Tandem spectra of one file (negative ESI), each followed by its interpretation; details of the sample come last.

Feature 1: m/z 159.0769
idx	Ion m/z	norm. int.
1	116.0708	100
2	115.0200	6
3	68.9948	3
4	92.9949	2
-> [M-H]- of C6H12N2O3; best candidate, uncertain: N-carbamoyl-valine, CC(C)C(NC(N)=O)C(=O)O. Confidence 0.62. RT 86 s. Collision energy 57.
Fragment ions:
116.0708 C5H10NO2- loss of HNCO
Possible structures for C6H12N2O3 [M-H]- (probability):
62% N-carbamoyl-valine, CC(C)C(NC(N)=O)C(=O)O
38% something else

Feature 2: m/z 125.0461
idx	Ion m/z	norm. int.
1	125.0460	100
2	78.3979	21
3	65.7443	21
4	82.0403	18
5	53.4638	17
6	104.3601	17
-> The ion is C4H5N4O-. This scan alone may not settle the call. RT 87 s. Collision energy 57.

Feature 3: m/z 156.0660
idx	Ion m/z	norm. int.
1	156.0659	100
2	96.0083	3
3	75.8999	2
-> Ion C7H10NO3-, likely [M-H]- of C7H11NO3; structure open. Confidence 0.86. RT 87 s. Collision energy 57.
Fragment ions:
156.0659 C7H10NO3- (precursor)
96.0083 C4H2NO2- loss of C3H8O

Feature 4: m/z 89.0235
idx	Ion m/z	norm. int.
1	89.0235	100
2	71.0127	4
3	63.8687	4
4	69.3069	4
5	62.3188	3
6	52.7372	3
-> The ion is C3H5O3-. This scan alone may not settle the call. RT 87 s. Collision energy 57.

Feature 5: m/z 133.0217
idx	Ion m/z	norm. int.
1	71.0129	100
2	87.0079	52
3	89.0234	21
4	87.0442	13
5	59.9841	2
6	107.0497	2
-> No annotation. The spectrum may be mixed. RT 87 s. Collision energy 57.

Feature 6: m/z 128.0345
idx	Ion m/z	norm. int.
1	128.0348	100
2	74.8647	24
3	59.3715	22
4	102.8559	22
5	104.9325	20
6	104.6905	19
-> The ion is C5H6NO3-. This scan alone may not settle the call. Much of the strong signal is not assigned to this ion. RT 88 s. Collision energy 57.

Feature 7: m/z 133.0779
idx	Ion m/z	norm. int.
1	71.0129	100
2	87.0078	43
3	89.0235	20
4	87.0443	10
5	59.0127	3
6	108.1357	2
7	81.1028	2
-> No annotation. The spectrum may be mixed. RT 88 s. Collision energy 57.

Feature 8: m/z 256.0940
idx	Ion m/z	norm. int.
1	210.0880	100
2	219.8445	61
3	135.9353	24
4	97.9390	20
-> Tentative composition C10H14N3O5-. Much of the strong signal is not assigned to this ion. RT 88 s. Collision energy 57.

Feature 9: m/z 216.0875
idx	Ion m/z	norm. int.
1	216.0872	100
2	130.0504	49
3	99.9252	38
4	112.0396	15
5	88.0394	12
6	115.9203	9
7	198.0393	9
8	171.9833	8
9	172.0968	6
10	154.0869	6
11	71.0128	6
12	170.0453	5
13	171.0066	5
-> Tentative composition C9H14NO5-. Confidence 0.82. RT 88 s. Collision energy 57.
Fragment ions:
216.0872 C9H14NO5- (precursor)
172.0968 C8H14NO3- loss of CO2
170.0453 C7H8NO4- loss of C2H6O
154.0869 C8H12NO2- loss of CH2O3
130.0504 C5H8NO3- loss of C4H6O2
112.0396 C5H6NO2-
88.0394 C3H6NO2-
71.0128 C3H3O2-

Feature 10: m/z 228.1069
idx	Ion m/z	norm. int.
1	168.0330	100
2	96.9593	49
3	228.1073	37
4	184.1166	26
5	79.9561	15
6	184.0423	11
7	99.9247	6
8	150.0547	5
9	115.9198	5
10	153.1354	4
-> The ion is C10H15N2O4-. The selected precursor is its M+1 isotope peak. The spectrum may be mixed. RT 89 s. Collision energy 57.

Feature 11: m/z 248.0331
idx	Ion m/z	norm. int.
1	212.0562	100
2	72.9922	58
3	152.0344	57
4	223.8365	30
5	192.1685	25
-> Tentative composition C9H11ClNO5-. This scan alone may not settle the call. Confidence 0.73. RT 91 s. Collision energy 57.
Fragment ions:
212.0562 C9H10NO5- loss of HCl
152.0344 C7H6NO3- loss of C2H5ClO2
72.9922 C2HO3-

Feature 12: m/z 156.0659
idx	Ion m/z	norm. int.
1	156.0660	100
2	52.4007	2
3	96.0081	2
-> The ion is C7H10NO3-. This scan alone may not settle the call. RT 91 s. Collision energy 57.

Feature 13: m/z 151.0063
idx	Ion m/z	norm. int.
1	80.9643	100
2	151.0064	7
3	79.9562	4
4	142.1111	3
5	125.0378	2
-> Ion C4H7O4S-, likely [M-H]- of C4H8O4S; structure open. Confidence 0.89. RT 92 s. Collision energy 57.
Fragment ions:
151.0064 C4H7O4S- (precursor)
80.9643 HO3S- loss of C4H6O
Possible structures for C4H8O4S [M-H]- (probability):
10% 3-oxobutane-1-sulfonic acid, CC(=O)CCS(=O)(=O)O
7% C=C(CO)CS(=O)(=O)O (in silico)
83% something else

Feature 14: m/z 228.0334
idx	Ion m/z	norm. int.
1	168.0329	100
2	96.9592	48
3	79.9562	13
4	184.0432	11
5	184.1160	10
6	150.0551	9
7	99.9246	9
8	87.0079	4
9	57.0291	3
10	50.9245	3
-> The ion is C9H10NO4S-. This scan alone may not settle the call. The spectrum may be mixed. RT 92 s. Collision energy 57.

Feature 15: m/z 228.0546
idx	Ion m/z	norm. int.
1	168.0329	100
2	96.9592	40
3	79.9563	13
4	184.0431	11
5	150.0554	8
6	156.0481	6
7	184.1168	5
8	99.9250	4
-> Ion C6H14NO6S-, likely [M+CH3COO]- of C4H11NO4S; structure open. Likely class: Organic sulfuric acids and derivatives. Confidence 0.74. RT 92 s. Collision energy 57.
Fragment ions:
168.0329 C4H10NO4S- loss of C2H4O2
96.9592 HO4S-
Possible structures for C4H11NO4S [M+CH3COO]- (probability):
10% [2-(dimethylamino)ethoxy]sulfonic acid, CN(C)CCOS(=O)(=O)O
4% (2-amino-2-methylpropyl) hydrogen sulfate, CC(C)(N)COS(=O)(=O)O
3% 2-(ethylamino)ethyl hydrogen sulfate, CCNCCOS(=O)(=O)O
83% something else

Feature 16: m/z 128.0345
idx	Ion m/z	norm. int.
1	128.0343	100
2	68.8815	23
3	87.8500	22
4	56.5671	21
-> Tentative composition C5H6NO3-. This scan alone may not settle the call. RT 92 s. Collision energy 57.

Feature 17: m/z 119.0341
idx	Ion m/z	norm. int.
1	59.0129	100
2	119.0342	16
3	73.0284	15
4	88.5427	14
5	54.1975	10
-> The ion is C4H7O4-. This scan alone may not settle the call. Confidence 0.95. RT 94 s. Collision energy 57.
Fragment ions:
119.0342 C4H7O4- (precursor)
73.0284 C3H5O2- loss of CH2O2
59.0129 C2H3O2- loss of C2H4O2

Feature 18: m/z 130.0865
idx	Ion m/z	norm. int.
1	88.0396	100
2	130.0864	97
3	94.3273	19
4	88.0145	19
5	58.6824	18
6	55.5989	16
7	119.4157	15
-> Ion C6H12NO2-, likely [M-H]- of C6H13NO2; structure open. This scan alone may not settle the call. Confidence 0.86. RT 94 s. Collision energy 57.
Fragment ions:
130.0864 C6H12NO2- (precursor)
88.0396 C3H6NO2- loss of C3H6
Possible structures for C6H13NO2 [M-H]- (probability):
27% Isoleucine, CCC(C)C(N)C(=O)O
73% something else

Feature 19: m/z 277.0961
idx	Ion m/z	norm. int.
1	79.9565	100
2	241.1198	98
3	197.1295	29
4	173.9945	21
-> The ion is C11H18ClN2O4-. Another ion of the same compound would help confirm this. RT 95 s. Collision energy 57.

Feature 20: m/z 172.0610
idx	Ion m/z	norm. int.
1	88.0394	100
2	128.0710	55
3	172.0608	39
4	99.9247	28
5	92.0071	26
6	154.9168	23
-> Ion C7H10NO4-, likely [M-H]- of C7H11NO4; structure open. Confidence 0.89. RT 95 s. Collision energy 57.
Fragment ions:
172.0608 C7H10NO4- (precursor)
128.0710 C6H10NO2- loss of CO2
88.0394 C3H6NO2- loss of C4H4O2

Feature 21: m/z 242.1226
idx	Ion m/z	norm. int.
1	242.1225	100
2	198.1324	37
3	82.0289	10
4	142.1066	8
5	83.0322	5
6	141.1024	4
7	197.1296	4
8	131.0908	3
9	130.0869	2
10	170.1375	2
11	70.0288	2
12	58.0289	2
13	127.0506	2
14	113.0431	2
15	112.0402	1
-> Tentative composition C11H17N2O4-. The selected precursor is its M+1 isotope peak. RT 95 s. Collision energy 57.

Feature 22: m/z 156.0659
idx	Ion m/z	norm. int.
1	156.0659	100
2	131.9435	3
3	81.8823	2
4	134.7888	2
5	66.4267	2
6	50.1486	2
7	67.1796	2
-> Tentative composition C7H10NO3-. This scan alone may not settle the call. RT 96 s. Collision energy 57.

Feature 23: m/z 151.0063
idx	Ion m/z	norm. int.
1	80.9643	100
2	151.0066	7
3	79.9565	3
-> [M-H]- of C4H8O4S, probably 3-oxobutane-1-sulfonic acid, CC(=O)CCS(=O)(=O)O. Likely class: Organic sulfonic acids and derivatives. Confidence 0.71. RT 96 s. Collision energy 57.
Fragment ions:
151.0066 C4H7O4S- (precursor)
80.9643 HO3S- loss of C4H6O
Possible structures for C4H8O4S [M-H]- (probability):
71% 3-oxobutane-1-sulfonic acid, CC(=O)CCS(=O)(=O)O
29% something else

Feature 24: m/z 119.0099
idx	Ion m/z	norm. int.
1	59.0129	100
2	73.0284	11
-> Tentative composition C2H3N2O4-. This scan alone may not settle the call. The spectrum may be mixed. RT 97 s. Collision energy 57.

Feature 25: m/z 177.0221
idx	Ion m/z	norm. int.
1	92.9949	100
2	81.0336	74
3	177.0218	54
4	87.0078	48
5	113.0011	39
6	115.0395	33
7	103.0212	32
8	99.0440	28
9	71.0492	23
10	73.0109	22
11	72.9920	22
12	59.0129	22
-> Tentative composition C6H9O4S-. Confidence 0.57. RT 97 s. Collision energy 57.
Fragment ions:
177.0218 C6H9O4S- (precursor)
115.0395 C5H7O3- loss of CH2OS
103.0212 C4H7OS- loss of C2H2O3
99.0440 C5H7O2- loss of CH2O2S
87.0078 C3H3O3- loss of C3H6OS
81.0336 C5H5O- loss of CH4O3S
73.0109 C3H5S-
72.9920 C2HO3-
71.0492 C4H7O-
59.0129 C2H3O2-

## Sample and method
Mass spectrometer: Thermo Q Exactive HF hybrid Orbitrap
This injection: medium: Brain Heart Infusion; treatment: Lobelinehydrochloride; material: bacterial growth medium; run type: medium control; dose: 20 µM
Dataset: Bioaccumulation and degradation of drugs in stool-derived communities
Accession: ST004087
